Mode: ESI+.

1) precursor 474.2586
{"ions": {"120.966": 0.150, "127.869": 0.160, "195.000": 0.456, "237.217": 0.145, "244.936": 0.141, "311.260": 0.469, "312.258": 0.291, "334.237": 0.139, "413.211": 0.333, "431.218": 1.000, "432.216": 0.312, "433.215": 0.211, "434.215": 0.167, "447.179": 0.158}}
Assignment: Probably LPE 16:1, C21H42NO7P, as [M+Na]+. Observed at 6.3 min.

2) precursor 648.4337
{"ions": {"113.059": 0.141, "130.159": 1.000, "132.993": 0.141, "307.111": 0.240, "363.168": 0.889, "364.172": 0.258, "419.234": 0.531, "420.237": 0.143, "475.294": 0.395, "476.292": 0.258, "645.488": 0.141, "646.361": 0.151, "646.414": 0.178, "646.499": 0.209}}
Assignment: Low-mass fragments fit 130.159 C8H20N+. No formula scored well. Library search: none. Observed at 10.4 min.

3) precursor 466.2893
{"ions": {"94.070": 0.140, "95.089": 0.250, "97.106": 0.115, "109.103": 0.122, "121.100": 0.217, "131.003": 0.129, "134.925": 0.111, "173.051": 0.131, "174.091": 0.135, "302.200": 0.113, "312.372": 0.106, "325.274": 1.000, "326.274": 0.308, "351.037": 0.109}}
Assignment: A weak lead: LPE 17:1, C22H44NO7P, [M+H]+. This scan alone may not settle the call. Confidence 0.67. Observed at 6.5 min.
Peaks: 325.274: C20H37O3+; 174.091: C11H12NO+; 121.100: C9H13+

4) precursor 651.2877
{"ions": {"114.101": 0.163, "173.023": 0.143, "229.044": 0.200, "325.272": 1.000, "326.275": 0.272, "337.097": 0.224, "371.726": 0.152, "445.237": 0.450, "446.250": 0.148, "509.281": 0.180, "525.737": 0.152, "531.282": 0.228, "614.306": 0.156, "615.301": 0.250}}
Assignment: Low-mass fragments fit 114.101 C5H12N3+. No formula scored well. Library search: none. Observed at 6.4 min.

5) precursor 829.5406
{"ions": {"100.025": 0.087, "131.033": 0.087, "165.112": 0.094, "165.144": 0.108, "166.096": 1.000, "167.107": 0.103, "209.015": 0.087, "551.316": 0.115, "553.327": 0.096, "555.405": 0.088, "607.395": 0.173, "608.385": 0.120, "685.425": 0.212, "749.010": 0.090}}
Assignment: No formula scored well. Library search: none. Observed at 13.1 min.

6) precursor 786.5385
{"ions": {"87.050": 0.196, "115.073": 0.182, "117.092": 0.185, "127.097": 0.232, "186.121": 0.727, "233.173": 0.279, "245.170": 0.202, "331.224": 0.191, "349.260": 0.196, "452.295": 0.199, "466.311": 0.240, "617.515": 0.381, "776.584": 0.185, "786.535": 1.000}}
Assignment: Low-mass fragments fit 117.092 C6H13O2+. No formula scored well. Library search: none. Observed at 9.9 min.

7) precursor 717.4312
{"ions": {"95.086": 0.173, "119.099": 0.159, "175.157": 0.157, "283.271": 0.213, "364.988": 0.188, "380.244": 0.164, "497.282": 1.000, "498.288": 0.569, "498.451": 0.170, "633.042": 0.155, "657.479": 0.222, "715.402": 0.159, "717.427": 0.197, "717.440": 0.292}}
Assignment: Low-mass fragments fit 95.086 C7H11+. No formula scored well. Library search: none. Observed at 11.3 min.

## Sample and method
Organism or sample type: Achromobacter xylosoxidans
Acquired on: maXis
Preparation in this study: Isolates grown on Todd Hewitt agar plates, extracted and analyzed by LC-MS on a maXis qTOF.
Medium: Todd Hewitt agar
Material: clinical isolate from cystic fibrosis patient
Title: CF Strains Todd Hewitt Agar
